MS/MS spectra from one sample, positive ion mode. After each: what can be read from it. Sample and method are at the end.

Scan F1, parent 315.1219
105.034	17	C7H5O+ benzoyl
149.060	100	C9H9O2+ (piece *CCOC(=O)c1ccccc1)
150.063	11
198.091	3
240.102	8
272.128	8
298.108	3
ID: Likely Diethylene glycol dibenzoate, O=C(OCCOCCOC(=O)c1ccccc1)c1ccccc1 (C18H18O5, [M+H]+). (p = 0.84). RT 108 s.
Chance of each structure for C18H18O5 [M+H]+: 0.84 Diethylene glycol dibenzoate, O=C(OCCOCCOC(=O)c1ccccc1)c1ccccc1; 0.16 not listed

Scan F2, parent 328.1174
89.060	35
98.984	15
133.086	18
238.086	52	C15H12NO2+
239.089	11
282.076	43	C16H12NO4+
284.128	22	C17H18NO3+
310.107	100	C18H16NO4+
311.111	17
328.118	46	C18H18NO5+ (precursor)
ID: Ion C18H18NO5+, likely [M+H]+ of C18H17NO5; structure open. (p = 0.77). RT 108 s.

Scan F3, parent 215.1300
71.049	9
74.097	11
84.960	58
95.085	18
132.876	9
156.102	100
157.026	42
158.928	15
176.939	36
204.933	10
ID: Low-mass fragments fit 95.085 C7H11+, 74.097 C4H12N+. RT 109 s.

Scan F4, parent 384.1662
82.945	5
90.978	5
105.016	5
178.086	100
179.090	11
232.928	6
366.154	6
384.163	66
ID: Candidate ion formulas, none certain: C19H30NO3S2+ (63% of fragment height). RT 109 s.

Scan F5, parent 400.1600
71.086	8	C5H11+
73.029	12	C3H5O2+
89.060	8	C4H9O2+
101.060	11	C5H9O2+
129.055	8	C6H9O3+
147.065	10	C6H11O4+
167.094	100	C9H13NO2+•
368.134	26	C17H22NO8+
374.336	8
400.162	28	C18H26NO9+ (precursor)
ID: Ion formula probably C18H26NO9+. (p = 0.53). RT 109 s.

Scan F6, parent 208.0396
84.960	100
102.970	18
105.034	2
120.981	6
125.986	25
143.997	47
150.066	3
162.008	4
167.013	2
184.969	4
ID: Reads as calcium adduct ion (CaC7H10N3O2+). (p = 0.80). RT 110 s.

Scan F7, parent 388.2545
74.097	5
87.044	5	C4H7O2+
89.060	100	C4H9O2+ (piece *CCOCCO)
133.086	57	C6H13O3+ (piece *CCOCCOCCO)
134.089	4
163.076	2
177.112	17	C8H17O4+ (piece *CCOCCOCCOCCO)
283.175	3
371.228	22	C16H35O9+
372.231	4
ID: Likely Octaethylene glycol, OCCOCCOCCOCCOCCOCCOCCOCCO (C16H34O9, [M+NH4]+). Class: Organooxygen compounds. (p = 0.90). RT 110 s.
Chance of each structure for C16H34O9 [M+NH4]+: 0.90 Octaethylene glycol, OCCOCCOCCOCCOCCOCCOCCOCCO; 0.10 not listed

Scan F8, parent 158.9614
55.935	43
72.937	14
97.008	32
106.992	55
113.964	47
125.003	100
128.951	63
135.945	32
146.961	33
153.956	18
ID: Reads as inorganic or metal-containing ion. (p = 0.80). RT 111 s.

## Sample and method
Source: Homo sapiens
MS platform: Q Exactive
Sample: method: C18 reverse phase, positive ESI, Q Exactive; extract: ethanol-water (9:1); run type: standard
